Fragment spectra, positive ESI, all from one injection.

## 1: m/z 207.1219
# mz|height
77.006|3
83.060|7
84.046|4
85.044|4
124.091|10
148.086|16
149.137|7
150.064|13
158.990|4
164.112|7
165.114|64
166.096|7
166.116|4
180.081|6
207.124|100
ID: By mass alone: 166.096 C8H12N3O+, 83.060 C4H7N2+. Eluted at 9.2 min.

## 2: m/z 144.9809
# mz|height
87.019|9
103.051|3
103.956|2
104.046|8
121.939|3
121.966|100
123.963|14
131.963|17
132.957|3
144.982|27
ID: Likely inorganic or metal-containing ion. Confidence 0.80. Eluted at 9.2 min.

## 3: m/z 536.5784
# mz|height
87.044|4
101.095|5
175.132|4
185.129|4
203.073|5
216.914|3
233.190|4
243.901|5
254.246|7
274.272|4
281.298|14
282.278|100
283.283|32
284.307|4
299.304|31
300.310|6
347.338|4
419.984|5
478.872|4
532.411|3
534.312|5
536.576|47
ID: Ion formula probably C36H74NO+. This scan alone may not settle the call. Confidence 0.82. Eluted at 9.4 min.
Ranked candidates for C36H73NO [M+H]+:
  16-methyl-N-(16-methylheptadecyl)heptadecanamide, CC(C)CCCCCCCCCCCCCCCNC(=O)CCCCCCCCCCCCCCC(C)C (10%)
  N-octadecyloctadecan-1-imine oxide, CCCCCCCCCCCCCCCCCC=[N+]([O-])CCCCCCCCCCCCCCCCCC (9%)
  N-octadecyloctadecanamide, CCCCCCCCCCCCCCCCCCNC(=O)CCCCCCCCCCCCCCCCC (6%)
  not listed (75%)

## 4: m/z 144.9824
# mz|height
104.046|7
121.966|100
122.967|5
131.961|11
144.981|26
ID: Likely inorganic or metal-containing ion. Confidence 0.80. Eluted at 9.3 min.

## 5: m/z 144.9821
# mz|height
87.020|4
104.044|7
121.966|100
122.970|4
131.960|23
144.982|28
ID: Likely inorganic or metal-containing ion. Confidence 0.80. Eluted at 9.2 min.

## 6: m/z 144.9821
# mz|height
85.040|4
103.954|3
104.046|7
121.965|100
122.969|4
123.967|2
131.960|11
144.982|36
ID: Likely inorganic or metal-containing ion. Confidence 0.80. Eluted at 9.4 min.

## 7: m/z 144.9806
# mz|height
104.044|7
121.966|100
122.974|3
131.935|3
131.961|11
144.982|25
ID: Likely inorganic or metal-containing ion. Confidence 0.80. Eluted at 9.3 min.

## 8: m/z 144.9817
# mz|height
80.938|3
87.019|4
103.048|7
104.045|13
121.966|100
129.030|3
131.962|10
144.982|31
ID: Likely inorganic or metal-containing ion. Confidence 0.80. Eluted at 9.2 min.

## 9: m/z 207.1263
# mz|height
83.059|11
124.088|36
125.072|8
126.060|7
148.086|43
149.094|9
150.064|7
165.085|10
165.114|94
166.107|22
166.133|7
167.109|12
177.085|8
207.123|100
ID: C10H15N4O+; most likely C10H14N4O as [M+H]+. No structure assigned. Confidence 0.83. Eluted at 9.3 min.

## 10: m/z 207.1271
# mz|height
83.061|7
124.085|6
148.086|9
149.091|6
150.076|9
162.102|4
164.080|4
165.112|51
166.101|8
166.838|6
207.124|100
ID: Unknown. Eluted at 9.2 min.

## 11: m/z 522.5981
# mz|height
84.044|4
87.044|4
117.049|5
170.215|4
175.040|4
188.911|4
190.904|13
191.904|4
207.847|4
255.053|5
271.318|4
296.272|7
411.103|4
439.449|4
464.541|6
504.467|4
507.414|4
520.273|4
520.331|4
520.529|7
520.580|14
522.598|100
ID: Ion formula probably C36H76N+. Eluted at 9.2 min.

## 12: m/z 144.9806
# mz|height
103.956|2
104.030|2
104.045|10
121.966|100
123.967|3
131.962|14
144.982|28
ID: Likely inorganic or metal-containing ion. Confidence 0.80. Eluted at 9.2 min.

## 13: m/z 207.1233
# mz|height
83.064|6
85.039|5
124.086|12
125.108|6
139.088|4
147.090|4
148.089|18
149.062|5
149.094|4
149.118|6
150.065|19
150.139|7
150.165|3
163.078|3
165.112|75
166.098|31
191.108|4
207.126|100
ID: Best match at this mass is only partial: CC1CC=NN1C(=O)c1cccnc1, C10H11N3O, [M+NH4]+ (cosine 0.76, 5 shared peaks). Formula candidates: C10H15N4O+ 0.48. Neutral losses: C2H2O to 165.112. By mass alone: 149.118 C7H17O3+, 125.108 C7H13N2+, 124.086 C6H10N3+, 85.039 C3H5N2O+. Eluted at 9.3 min.

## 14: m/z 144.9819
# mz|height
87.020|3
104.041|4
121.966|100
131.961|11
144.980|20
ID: Likely inorganic or metal-containing ion. Confidence 0.80. Eluted at 9.4 min.

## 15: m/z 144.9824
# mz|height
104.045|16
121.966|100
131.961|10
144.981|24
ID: Likely inorganic or metal-containing ion. Confidence 0.80. Eluted at 9.3 min.

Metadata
Mass spectrometer: maXis
Study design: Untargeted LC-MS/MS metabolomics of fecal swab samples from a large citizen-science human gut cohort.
Sample: run type: blank
Study: AmericanGut3K dataset
Repository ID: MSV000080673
